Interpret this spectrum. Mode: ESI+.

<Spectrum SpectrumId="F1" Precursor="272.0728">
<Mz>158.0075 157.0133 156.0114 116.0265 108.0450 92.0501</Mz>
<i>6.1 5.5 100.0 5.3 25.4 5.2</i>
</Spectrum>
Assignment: Low-mass fragments fit 108.0450 C6H6NO+. Ranked ion formulas (unconfirmed): C15H14NO2S+ 0.10. RT = 133 s
